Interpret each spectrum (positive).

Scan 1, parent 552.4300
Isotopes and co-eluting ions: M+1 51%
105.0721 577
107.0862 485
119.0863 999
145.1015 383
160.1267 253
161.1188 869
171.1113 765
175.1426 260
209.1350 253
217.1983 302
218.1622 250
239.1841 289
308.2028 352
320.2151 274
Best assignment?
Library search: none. No confident formula. Fragments with one fitting formula: 145.1015 C11H13+, 119.0863 C9H11+, 107.0862 C8H11+. tR 5.6 min. Collision energy 20.

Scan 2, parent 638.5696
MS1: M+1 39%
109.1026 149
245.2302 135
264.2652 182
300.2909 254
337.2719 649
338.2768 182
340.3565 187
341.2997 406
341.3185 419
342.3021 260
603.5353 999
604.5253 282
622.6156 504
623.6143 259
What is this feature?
Composition C39H76NO5+; not identified further. A better scan would help confirm this. tR 5.6 min. Collision energy 20.

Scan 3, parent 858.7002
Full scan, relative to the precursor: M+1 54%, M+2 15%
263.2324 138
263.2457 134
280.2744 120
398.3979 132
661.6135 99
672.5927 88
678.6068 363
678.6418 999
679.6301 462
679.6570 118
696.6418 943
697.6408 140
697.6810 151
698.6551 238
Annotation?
Probably HexCer 43:1;O4, C49H95NO10, as [M+H]+. tR 5.6 min. Collision energy 20.
Fragment ions: 398.3979: C25H52NO2+ | 661.6135: C43H81O4+ | 678.6068: C42H80NO5+ | 678.6418: C43H84NO4+ | 679.6570: C44H87O4+ | 696.6418: C47H84O3+• | 698.6551: C47H86O3+•

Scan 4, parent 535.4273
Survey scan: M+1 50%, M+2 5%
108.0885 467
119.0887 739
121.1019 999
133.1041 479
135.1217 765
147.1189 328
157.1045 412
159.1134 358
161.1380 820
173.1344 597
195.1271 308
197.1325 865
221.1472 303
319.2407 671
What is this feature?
Best ion formula, uncertain: C40H55+. Some main peaks are unassigned, so the spectrum may be mixed. tR 5.6 min. Collision energy 20.

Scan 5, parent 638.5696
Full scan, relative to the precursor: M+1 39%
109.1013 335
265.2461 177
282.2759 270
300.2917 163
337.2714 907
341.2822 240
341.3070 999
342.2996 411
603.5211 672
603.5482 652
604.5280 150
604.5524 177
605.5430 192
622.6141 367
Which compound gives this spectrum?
Composition C39H76NO5+; not identified further. tR 5.6 min. Collision energy 20.

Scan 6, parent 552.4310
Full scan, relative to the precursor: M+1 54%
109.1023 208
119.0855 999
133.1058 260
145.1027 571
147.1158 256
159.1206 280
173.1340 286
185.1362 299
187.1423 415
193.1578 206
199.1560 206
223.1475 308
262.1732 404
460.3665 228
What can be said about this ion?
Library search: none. No confident formula. Fragments with one fitting formula: 119.0855 C9H11+. tR 5.6 min. Collision energy 20.

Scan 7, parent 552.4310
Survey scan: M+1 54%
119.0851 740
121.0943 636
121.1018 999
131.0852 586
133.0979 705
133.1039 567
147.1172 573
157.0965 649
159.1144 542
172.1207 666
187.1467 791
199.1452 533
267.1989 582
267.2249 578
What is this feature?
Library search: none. No confident formula. Fragments with one fitting formula: 147.1172 C11H15+, 131.0852 C10H11+, 119.0851 C9H11+. tR 5.6 min. Collision energy 20.

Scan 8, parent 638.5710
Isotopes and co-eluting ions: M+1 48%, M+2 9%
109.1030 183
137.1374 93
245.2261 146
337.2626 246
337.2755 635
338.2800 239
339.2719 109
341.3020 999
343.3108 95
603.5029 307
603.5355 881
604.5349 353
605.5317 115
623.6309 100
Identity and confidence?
Composition C39H76NO5+; not identified further. Likely class: Glycerolipids. A better scan would help confirm this. tR 5.6 min. Collision energy 20.
Fragment ions: 245.2261: C18H29+ | 337.2626: C20H35NO3+• | 337.2755: C21H37O3+ | 603.5355: C39H71O4+ (H2O + NH3 lost)

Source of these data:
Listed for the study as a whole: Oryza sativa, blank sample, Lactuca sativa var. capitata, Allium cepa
Mass spectrometer: Waters Xevo G2 Q-Tof
Run details: growth med: soil (promix and vermiculite); tissue: leaf, stem; organism: Benincasa hispida
Data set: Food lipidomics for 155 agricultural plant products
